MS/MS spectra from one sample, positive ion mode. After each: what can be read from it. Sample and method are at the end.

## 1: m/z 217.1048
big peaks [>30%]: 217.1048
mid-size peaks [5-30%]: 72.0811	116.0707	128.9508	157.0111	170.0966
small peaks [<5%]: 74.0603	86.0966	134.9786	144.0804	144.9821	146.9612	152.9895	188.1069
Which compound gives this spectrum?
By mass alone: 86.0966 C5H12N+, 74.0603 C3H8NO+, 72.0811 C4H10N+. Observed at 0.7 min.

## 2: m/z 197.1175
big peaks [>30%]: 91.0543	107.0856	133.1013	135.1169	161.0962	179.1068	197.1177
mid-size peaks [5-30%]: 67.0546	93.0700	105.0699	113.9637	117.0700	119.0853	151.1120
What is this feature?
[M+H]+ of C11H16O3, probably Loliolide, CC1(C)CC(O)CC2(C)OC(=O)C=C12. Likely class: Benzofurans. Estimated probability 0.82. Observed at 4.7 min.
Candidates for C11H16O3 [M+H]+, with the chance of each: Loliolide, CC1(C)CC(O)CC2(C)OC(=O)C=C12: 82%; none of these: 18%
Peak assignments: 67.0546: C5H7+; 91.0543: C7H7+; 93.0700: C7H9+; 105.0699: C8H9+ (loss of C3H8O3); 107.0856: C8H11+ (loss of C3H6O3); 117.0700: C9H9+ (loss of C2H8O3); 119.0853: C9H11+ (loss of C2H6O3); 151.1120: C10H15O+ (loss of CH2O2); 161.0962: C11H13O+ (loss of 2 H2O); 179.1068: C11H15O2+ (loss of H2O); 197.1177: C11H17O3+ (precursor)

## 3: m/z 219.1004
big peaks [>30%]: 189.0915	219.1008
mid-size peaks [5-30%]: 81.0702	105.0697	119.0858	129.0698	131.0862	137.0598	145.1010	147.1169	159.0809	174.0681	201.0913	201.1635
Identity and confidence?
Losses from the precursor: C2H2O3 to 145.1010. By mass alone: 147.1169 C11H15+, 145.1010 C11H13+, 131.0862 C10H11+, 129.0698 C10H9+, 119.0858 C9H11+, 105.0697 C8H9+, 81.0702 C6H9+. Observed at 5.1 min.

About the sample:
Acquired on: Q Exactive
Study design: Common burger ingredients and whole burgers were extracted and profiled by untargeted LC-MS/MS to characterize the food metabolome of a typical human diet. Food types are compared, and two methanol-water ratios were used for some ingredients.
Run details: material: Pickles; extract: methanol-water 1:1; method: reverse phase C18, positive ESI, Q Exactive
Project: Burger ingredients common human diet
